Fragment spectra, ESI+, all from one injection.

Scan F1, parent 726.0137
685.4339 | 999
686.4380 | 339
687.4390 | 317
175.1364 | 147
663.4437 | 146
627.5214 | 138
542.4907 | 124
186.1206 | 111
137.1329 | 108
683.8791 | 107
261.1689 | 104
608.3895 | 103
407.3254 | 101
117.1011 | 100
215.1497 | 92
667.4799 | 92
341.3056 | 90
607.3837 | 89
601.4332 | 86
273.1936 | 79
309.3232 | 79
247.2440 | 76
By mass alone: 137.1329 C10H17+, 117.1011 C5H13N2O+. No confident formula. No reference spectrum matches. Elutes at 559 s.

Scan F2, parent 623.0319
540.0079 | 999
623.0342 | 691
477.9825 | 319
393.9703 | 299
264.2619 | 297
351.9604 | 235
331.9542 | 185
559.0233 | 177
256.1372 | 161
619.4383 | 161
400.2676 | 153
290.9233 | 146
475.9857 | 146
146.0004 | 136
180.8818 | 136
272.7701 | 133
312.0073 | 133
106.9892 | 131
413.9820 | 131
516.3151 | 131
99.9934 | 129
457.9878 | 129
No confident formula. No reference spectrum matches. Elutes at 513 s.

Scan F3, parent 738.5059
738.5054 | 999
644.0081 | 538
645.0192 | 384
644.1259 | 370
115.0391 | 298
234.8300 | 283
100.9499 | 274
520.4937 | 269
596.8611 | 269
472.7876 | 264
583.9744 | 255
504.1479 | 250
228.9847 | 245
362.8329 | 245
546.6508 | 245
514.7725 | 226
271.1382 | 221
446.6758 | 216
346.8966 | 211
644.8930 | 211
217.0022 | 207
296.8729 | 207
Tentative composition C41H73NO8P+. A better scan would help confirm this. Elutes at 371 s.

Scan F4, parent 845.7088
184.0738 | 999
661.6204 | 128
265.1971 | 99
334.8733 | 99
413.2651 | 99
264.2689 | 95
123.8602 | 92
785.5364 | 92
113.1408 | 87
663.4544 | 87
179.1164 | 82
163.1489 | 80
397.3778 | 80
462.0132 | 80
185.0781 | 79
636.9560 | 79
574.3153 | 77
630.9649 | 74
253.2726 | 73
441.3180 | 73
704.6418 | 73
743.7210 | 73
Tentatively the lipid PC O-40:2 (C48H94NO7P, [M+NH4]+). Elutes at 547 s.
Fragment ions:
397.3778 C24H49N2O2+
265.1971 C20H25+
264.2689 C18H34N+
184.0738 C5H15NO4P+
179.1164 C10H15N2O+
163.1489 C12H19+

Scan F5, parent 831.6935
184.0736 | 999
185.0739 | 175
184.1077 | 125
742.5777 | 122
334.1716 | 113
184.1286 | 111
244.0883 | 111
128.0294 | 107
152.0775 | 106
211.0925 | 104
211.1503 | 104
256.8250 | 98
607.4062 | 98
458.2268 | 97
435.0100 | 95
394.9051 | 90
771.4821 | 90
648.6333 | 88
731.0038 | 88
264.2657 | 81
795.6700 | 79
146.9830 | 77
Tentatively the lipid SM 42:0;O4 (C47H97N2O8P, [M+H-H2O]+). Elutes at 469 s.
Fragment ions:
795.6700 C47H92N2O5P+ loss of 2 H2O
184.0736 C5H15NO4P+
146.9830 C4H4O4P+

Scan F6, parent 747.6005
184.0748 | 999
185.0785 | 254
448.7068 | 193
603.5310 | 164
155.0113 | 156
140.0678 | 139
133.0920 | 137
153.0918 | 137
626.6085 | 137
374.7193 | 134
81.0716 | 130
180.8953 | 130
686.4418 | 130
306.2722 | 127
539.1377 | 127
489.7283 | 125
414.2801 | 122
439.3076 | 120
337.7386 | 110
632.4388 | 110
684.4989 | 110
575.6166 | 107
Tentatively the lipid SM 36:0;O4 (C41H85N2O8P, [M+H-H2O]+). Elutes at 511 s.

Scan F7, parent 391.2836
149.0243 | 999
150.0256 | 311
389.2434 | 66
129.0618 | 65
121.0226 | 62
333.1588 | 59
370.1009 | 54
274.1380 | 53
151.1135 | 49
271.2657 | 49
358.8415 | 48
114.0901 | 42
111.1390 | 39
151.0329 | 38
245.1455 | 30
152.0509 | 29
Tentative composition C24H39O4+. Likely class: Benzene and substituted derivatives. Elutes at 588 s.
Fragment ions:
149.0243 C8H5O3+

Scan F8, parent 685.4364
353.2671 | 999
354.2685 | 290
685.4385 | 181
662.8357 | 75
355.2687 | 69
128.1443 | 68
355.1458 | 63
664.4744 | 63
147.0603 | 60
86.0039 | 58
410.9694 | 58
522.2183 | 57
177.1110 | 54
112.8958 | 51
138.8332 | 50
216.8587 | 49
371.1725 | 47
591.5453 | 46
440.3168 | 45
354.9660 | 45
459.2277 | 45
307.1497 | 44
Tentative composition C42H63NaO4P+. Another ion of the same compound would help confirm this. Elutes at 504 s.

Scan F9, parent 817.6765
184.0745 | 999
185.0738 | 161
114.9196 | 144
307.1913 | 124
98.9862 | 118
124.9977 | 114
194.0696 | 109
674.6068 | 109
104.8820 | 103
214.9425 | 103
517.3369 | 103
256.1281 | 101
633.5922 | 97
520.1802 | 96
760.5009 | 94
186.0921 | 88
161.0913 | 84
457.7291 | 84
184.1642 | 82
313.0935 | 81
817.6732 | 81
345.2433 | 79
Tentatively the lipid SM 41:1;O3 (C46H93N2O7P, [M+H]+). Elutes at 450 s.
Fragment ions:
817.6732 C46H94N2O7P+ (precursor)
674.6068 C43H80NO4+
186.0921 C12H12NO+
161.0913 C6H13N2O3+
124.9977 C4HN2O3+

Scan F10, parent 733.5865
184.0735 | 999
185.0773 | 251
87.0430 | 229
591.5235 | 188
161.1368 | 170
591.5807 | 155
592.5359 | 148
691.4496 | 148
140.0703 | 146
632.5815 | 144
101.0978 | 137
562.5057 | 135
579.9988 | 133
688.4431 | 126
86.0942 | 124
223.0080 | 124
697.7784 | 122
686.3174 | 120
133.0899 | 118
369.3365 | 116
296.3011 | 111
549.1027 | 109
Likely the lipid PC O-32:2 (C40H78NO7P, [M+NH4]+). Elutes at 540 s.
Fragment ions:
591.5807 C38H75N2O2+
184.0735 C5H15NO4P+
140.0703 C7H10NO2+
87.0430 C4H7O2+

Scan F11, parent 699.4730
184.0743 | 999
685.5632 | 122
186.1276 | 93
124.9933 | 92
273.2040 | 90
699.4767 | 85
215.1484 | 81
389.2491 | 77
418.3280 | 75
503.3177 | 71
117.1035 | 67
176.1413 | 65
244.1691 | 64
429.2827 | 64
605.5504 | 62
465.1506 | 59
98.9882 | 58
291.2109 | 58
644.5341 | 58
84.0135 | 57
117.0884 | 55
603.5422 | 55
Tentative composition C37H68N2O8P+. Elutes at 545 s.
Fragment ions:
699.4767 C37H68N2O8P+ (precursor)
503.3177 C26H48O7P+
273.2040 C15H29O4+
244.1691 C16H22NO+
186.1276 C13H16N+
117.1035 C5H13N2O+

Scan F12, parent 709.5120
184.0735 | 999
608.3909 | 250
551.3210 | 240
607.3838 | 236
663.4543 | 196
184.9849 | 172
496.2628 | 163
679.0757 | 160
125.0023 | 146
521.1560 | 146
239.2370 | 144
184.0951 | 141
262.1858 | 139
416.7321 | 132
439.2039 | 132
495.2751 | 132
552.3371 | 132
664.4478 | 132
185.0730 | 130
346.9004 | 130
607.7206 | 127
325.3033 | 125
Tentatively the lipid PS O-30:1 (C36H70NO9P, [M+NH4]+). Elutes at 580 s.
Fragment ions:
663.4543 C35H68O9P+ loss of CH6N2
608.3909 C30H59NO9P+
495.2751 C23H44O9P+
239.2370 C16H31O+
184.9849 C3H6O7P+
184.0735 C5H15NO4P+

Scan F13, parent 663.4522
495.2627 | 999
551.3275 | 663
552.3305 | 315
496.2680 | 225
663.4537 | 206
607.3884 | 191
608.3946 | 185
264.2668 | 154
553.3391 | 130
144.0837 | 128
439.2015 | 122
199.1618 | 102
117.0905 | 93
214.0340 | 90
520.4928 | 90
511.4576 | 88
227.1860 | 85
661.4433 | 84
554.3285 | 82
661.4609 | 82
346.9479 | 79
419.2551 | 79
[M+H]+ of C42H63O4P; a weak lead is Tris(2,4-di-tert-butylphenyl)phosphate, CC(C)(C)c1ccc(OP(=O)(Oc2ccc(C(C)(C)C)cc2C(C)(C)C)Oc2ccc(C(C)(C)C)cc2C(C)(C)C)c(C(C)(C)C)c1 or something close to it. Likely class: Organic phosphoric acids and derivatives. Elutes at 568 s.
Fragment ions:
663.4537 C42H64O4P+ (precursor)
607.3884 C38H56O4P+ loss of C4H8
551.3275 C34H48O4P+
495.2627 C30H40O4P+
439.2015 C26H32O4P+
Possible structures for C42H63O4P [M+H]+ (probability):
Tris(2,4-di-tert-butylphenyl)phosphate, CC(C)(C)c1ccc(OP(=O)(Oc2ccc(C(C)(C)C)cc2C(C)(C)C)Oc2ccc(C(C)(C)C)cc2C(C)(C)C)c(C(C)(C)C)c1, p=0.43
tris(2,6-ditert-butylphenyl) phosphate, CC(C)(C)c1cccc(C(C)(C)C)c1OP(=O)(Oc1c(C(C)(C)C)cccc1C(C)(C)C)Oc1c(C(C)(C)C)cccc1C(C)(C)C, p=0.06
other, p=0.51

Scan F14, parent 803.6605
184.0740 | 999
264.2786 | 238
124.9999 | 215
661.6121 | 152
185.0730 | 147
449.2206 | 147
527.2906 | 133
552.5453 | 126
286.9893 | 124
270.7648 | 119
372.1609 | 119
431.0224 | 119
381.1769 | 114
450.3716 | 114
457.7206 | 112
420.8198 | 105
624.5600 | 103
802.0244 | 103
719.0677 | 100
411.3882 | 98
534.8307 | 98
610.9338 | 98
Tentatively the lipid SM 40:1;O3 (C45H91N2O7P, [M+H]+). A better scan would help confirm this. Elutes at 470 s.
Fragment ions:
450.3716 C24H53NO4P+
184.0740 C5H15NO4P+
124.9999 C2H6O4P+

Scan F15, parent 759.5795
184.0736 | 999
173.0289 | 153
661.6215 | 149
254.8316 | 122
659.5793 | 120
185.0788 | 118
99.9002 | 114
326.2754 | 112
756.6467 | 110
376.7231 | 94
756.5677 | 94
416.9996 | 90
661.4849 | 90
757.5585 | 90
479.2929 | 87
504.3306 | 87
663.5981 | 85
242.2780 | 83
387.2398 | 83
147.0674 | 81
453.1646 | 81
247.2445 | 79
Tentatively the lipid SM 40:6;O2 (C45H81N2O6P, [M+H-H2O]+). Elutes at 497 s.
Fragment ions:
479.2929 C27H44O5P+
387.2398 C19H36N2O4P+
184.0736 C5H15NO4P+

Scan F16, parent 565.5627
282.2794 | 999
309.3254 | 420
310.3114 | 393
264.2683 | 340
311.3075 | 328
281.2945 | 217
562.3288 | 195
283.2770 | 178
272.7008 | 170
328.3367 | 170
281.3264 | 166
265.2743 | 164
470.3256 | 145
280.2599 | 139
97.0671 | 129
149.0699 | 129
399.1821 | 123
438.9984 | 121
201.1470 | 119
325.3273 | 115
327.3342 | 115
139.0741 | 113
[M+H]+ of C36H72N2O2; a weak lead is N-[2-(hexadecanoylamino)ethyl]octadecanamide, CCCCCCCCCCCCCCCCCC(=O)NCCNC(=O)CCCCCCCCCCCCCCC or something close to it. A better scan would help confirm this. Elutes at 596 s.
Fragment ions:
311.3075 C19H39N2O+
310.3114 C20H40NO+
309.3254 C20H41N2+
282.2794 C18H36NO+
281.2945 C18H37N2+
264.2683 C18H34N+
139.0741 C8H11O2+
Possible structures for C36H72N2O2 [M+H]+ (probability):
N-[2-(hexadecanoylamino)ethyl]octadecanamide, CCCCCCCCCCCCCCCCCC(=O)NCCNC(=O)CCCCCCCCCCCCCCC, p=0.63
other, p=0.37

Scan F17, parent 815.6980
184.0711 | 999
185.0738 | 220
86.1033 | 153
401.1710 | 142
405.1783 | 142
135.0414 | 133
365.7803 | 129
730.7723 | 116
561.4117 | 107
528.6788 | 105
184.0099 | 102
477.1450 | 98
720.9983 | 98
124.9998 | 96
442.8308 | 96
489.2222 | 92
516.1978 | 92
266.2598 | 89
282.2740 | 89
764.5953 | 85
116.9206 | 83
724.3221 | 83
The ion is C47H96N2O6P+. Some main peaks are unassigned, so the spectrum may be mixed. Elutes at 430 s.

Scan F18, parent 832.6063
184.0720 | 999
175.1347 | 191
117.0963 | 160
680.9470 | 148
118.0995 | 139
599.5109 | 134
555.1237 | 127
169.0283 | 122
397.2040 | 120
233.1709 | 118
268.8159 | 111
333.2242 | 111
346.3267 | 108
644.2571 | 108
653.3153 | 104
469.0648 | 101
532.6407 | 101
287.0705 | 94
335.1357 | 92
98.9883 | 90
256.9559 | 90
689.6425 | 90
Tentatively the lipid PS 39:1 (C45H86NO10P, [M+H]+). Elutes at 406 s.
Fragment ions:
333.2242 C24H29O+
184.0720 C5H15NO4P+

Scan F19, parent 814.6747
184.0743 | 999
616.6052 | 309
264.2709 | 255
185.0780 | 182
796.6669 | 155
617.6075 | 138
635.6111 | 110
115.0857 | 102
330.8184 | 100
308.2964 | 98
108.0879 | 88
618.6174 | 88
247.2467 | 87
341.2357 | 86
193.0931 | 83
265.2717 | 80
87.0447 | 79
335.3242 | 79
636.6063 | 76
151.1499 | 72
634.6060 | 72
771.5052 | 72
Mass differences fit H2O to 796.6669. By mass alone: 115.0857 C5H11N2O+, 87.0447 C4H7O2+. No confident formula. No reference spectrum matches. Elutes at 596 s.

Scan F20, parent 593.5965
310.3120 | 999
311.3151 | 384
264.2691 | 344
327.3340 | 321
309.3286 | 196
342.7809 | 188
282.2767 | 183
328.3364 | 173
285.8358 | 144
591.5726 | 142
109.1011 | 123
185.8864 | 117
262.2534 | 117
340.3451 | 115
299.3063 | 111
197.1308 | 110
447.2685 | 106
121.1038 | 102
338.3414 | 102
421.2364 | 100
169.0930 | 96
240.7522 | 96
Ion C38H77N2O2+, likely [M+H]+ of C38H76N2O2; structure open. Elutes at 592 s.
Fragment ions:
338.3414 C22H44NO+
310.3120 C20H40NO+
309.3286 C20H41N2+
299.3063 C18H39N2O+
264.2691 C18H34N+
262.2534 C18H32N+
109.1011 C8H13+
Possible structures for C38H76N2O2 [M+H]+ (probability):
CCCCCCCCCCCCCCCCCC(=O)NCCNC(=O)CCCCCCCCCCCCCCCCC, p=0.45
CC(C)CCCCCCCCCCCCCCC(=O)NCCNC(=O)CCCCCCCCCCCCCCC(C)C, p=0.08
other, p=0.47

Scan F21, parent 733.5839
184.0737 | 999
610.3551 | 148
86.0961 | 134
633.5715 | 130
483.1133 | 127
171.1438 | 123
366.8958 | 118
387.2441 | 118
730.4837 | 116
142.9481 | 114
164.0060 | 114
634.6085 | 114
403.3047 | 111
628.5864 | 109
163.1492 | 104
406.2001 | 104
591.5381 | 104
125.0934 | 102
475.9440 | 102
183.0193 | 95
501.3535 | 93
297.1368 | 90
Tentative composition C40H82N2O7P+. Elutes at 505 s.
Fragment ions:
184.0737 C5H15NO4P+
163.1492 C12H19+
86.0961 C5H12N+

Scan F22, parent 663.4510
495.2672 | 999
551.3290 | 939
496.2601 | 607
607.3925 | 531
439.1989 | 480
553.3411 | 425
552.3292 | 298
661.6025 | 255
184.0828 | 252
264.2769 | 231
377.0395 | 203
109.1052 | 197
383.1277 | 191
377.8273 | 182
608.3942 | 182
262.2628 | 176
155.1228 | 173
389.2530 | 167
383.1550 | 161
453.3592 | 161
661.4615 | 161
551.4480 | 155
[M+H]+ of C42H63O4P; a weak lead is Tris(2,4-di-tert-butylphenyl)phosphate, CC(C)(C)c1ccc(OP(=O)(Oc2ccc(C(C)(C)C)cc2C(C)(C)C)Oc2ccc(C(C)(C)C)cc2C(C)(C)C)c(C(C)(C)C)c1 or something close to it. Some main peaks are unassigned, so the spectrum may be mixed. Elutes at 538 s.

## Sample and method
Mass spectrometer: maXis
Run type: blank
Dataset: CF Strains ASM Media
Tags: Cystic Fibrosis, isolates, pathogen
